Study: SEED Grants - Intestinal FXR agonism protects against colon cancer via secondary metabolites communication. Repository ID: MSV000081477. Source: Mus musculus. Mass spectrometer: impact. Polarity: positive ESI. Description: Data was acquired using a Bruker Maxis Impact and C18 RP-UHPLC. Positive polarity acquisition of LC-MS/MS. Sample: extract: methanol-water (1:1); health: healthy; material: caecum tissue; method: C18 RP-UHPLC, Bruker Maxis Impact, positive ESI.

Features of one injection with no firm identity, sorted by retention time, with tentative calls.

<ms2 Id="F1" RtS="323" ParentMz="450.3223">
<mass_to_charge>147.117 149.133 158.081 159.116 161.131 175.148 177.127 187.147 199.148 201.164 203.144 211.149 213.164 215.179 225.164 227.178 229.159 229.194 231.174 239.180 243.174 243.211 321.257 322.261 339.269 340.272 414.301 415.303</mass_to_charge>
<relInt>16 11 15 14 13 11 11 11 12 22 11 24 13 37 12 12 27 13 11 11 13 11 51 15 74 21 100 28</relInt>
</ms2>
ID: [M+H]+ of C26H43NO5, probably Glycoursodeoxycholic acid, CC(CCC(=O)NCC(=O)O)C1CCC2C3C(O)CC4CC(O)CCC4(C)C3CCC12C. Likely class: Steroids and steroid derivatives. (p = 0.82).
Candidates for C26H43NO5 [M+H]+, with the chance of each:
- Glycoursodeoxycholic acid, CC(CCC(=O)NCC(=O)O)C1CCC2C3C(O)CC4CC(O)CCC4(C)C3CCC12C 0.82
- glycodeoxycholic acid, CC(CCC(=O)NCC(=O)O)C1CCC2C3CCC4CC(O)CCC4(C)C3CC(O)C12C 0.03
- none of these 0.15
Peak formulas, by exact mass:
- 147.117 C11H15+
- 149.133 C11H17+
- 158.081 C7H12NO3+ (*C(C)CCC(=O)NCC(=O)O)
- 159.116 C12H15+
- 161.131 C12H17+
- 175.148 C13H19+
- 177.127 C12H17O+
- 187.147 C14H19+
- 199.148 C15H19+
- 201.164 C15H21+
- 203.144 C14H19O+
- 211.149 C16H19+
- 213.164 C16H21+
- 215.179 C16H23+
- 225.164 C17H21+
- 227.178 C17H23+
- 229.159 C16H21O+
- 229.194 C17H25+
- 231.174 C16H23O+
- 239.180 C18H23+
- 243.174 C17H23O+
- 243.211 C18H27+
- 321.257 C24H33+ (loss of C2H11NO5)
- 339.269 C24H35O+ (loss of C2H9NO4)
- 414.301 C26H40NO3+ (loss of 2 H2O)

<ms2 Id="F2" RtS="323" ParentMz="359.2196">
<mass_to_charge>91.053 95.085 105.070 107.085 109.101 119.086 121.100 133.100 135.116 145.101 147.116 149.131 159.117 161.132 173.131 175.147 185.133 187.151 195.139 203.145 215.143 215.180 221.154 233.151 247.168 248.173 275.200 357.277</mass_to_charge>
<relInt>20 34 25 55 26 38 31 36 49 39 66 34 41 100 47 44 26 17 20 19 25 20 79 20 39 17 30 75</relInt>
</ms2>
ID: Ion formula C20H32NaO4+; adduct and structure open. This scan alone may not settle the call. (p = 0.92).
Peak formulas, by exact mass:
- 105.070 C8H9+
- 109.101 C8H13+
- 119.086 C9H11+
- 135.116 C10H15+
- 145.101 C11H13+
- 147.116 C11H15+
- 159.117 C12H15+
- 161.132 C12H17+ (loss of C8H15NaO4)
- 185.133 C14H17+ (loss of C6H15NaO4)
- 195.139 C12H19O2+ (loss of C8H13NaO2)
- 215.143 C15H19O+ (loss of C5H13NaO3)
- 215.180 C16H23+ (loss of C4H9NaO4)
- 221.154 C14H21O2+ (loss of C6H11NaO2)

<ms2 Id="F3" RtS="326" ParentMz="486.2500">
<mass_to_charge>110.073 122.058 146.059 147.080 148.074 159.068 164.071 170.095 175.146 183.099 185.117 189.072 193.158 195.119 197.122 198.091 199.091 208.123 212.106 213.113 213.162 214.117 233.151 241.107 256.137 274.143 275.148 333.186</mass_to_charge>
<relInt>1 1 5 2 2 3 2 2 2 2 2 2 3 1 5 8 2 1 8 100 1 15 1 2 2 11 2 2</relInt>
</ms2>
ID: Candidate ion formulas, none certain: C24H40NO7S+ 0.21.

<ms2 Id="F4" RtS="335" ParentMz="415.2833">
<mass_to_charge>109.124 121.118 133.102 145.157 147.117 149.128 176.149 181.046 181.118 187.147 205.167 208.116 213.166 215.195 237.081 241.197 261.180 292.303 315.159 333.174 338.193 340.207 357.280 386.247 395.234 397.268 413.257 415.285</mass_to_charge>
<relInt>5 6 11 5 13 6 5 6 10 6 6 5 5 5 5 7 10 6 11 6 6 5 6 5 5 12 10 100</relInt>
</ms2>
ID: Best ion formula, uncertain: C26H39O4+.

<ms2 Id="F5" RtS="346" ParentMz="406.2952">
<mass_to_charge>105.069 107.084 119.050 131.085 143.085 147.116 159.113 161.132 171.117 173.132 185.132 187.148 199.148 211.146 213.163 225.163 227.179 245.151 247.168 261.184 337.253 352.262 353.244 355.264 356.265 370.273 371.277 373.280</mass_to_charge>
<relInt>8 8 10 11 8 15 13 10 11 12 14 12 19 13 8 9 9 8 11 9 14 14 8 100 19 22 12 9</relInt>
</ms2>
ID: Best ion formula, uncertain: C24H40NO4+. Likely class: Steroids and steroid derivatives. (p = 0.84).
Candidates, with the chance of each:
- CC(CCC(=O)O)C1CCC2C3C(O)CC4CC(NO)CCC4(C)C3CC(O)C12C as [M+H-H2O]+ (in silico) 0.07
- CC(CCC(=O)O)C1CCC2C3CCC4CC(O)CCC4(C)C3CC(=O)NC12C as [M+H]+ 0.04
- CC(CCC(=O)O)C1CCC2C3C(O)CC4CC(ON)CCC4(C)C3CC(O)C12C as [M+H-H2O]+ 0.04
- none of these 0.85
Peak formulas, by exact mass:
- 105.069 C8H9+
- 107.084 C8H11+
- 119.050 C8H7O+
- 131.085 C10H11+
- 143.085 C11H11+
- 147.116 C11H15+
- 161.132 C12H17+
- 171.117 C13H15+
- 173.132 C13H17+
- 185.132 C14H17+
- 187.148 C14H19+
- 199.148 C15H19+
- 211.146 C16H19+ (loss of C8H21NO4)
- 213.163 C16H21+ (loss of C8H19NO4)
- 227.179 C17H23+ (loss of C7H17NO4)
- 245.151 C16H21O2+ (loss of C8H19NO2)
- 247.168 C16H23O2+ (loss of C8H17NO2)
- 261.184 C17H25O2+ (loss of C7H15NO2)
- 352.262 C24H34NO+ (loss of 3 H2O)
- 353.244 C24H33O2+ (loss of 2 H2O + NH3)
- 370.273 C24H36NO2+ (loss of 2 H2O)

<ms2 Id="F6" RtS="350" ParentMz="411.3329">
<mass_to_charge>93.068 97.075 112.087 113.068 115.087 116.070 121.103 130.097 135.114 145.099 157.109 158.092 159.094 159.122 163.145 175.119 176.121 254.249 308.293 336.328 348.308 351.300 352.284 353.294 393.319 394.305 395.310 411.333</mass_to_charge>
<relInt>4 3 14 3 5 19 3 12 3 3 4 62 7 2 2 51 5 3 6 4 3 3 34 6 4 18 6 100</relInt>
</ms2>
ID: Tentatively the lipid FA 16:1 amide of arginine (C22H42N4O3, [M+H]+). (p = 0.63).
Peak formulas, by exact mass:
- 93.068 C7H9+
- 97.075 C5H9N2+
- 112.087 C5H10N3+
- 115.087 C5H11N2O+
- 116.070 C5H10NO2+
- 130.097 C5H12N3O+
- 135.114 C5H15N2O2+
- 158.092 C6H12N3O2+
- 159.122 C6H15N4O+
- 175.119 C6H15N4O2+
- 254.249 C16H32NO+ (loss of C6H11N3O2)
- 308.293 C20H38NO+ (loss of C2H5N3O2)
- 351.300 C21H39N2O2+ (loss of CH4N2O)
- 352.284 C21H38NO3+ (loss of CH5N3)
- 353.294 C19H37N4O2+ (loss of C3H6O)
- 393.319 C22H41N4O2+ (loss of H2O)
- 394.305 C22H40N3O3+ (loss of NH3)
- 411.333 C22H43N4O3+ precursor

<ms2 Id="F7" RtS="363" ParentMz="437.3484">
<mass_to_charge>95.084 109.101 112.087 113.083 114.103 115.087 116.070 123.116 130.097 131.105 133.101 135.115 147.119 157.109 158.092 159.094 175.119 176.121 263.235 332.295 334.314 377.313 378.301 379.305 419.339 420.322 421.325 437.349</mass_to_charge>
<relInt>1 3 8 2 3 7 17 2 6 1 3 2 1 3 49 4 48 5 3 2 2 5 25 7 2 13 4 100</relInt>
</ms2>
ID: Probably FA 18:2 amide of arginine, C24H44N4O3, as [M+H]+. (p = 0.74).
Peak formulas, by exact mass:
- 109.101 C8H13+
- 112.087 C5H10N3+
- 114.103 C5H12N3+
- 115.087 C5H11N2O+
- 116.070 C5H10NO2+
- 130.097 C5H12N3O+
- 133.101 C10H13+
- 158.092 C6H12N3O2+
- 175.119 C6H15N4O2+
- 377.313 C23H41N2O2+ (loss of CH4N2O)
- 378.301 C23H40NO3+ (loss of CH5N3)
- 419.339 C24H43N4O2+ (loss of H2O)
- 420.322 C24H42N3O3+ (loss of NH3)
- 437.349 C24H45N4O3+ precursor

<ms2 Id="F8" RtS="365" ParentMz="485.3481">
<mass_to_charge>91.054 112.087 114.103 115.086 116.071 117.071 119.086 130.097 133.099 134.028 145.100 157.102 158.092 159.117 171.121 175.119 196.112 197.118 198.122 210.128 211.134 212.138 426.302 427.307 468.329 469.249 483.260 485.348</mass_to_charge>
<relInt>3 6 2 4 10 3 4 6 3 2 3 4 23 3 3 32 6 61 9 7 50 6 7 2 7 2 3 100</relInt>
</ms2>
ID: Fragments with one fitting formula: 116.071 C5H10NO2+, 115.086 C5H11N2O+. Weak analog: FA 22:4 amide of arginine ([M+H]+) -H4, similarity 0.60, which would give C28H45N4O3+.
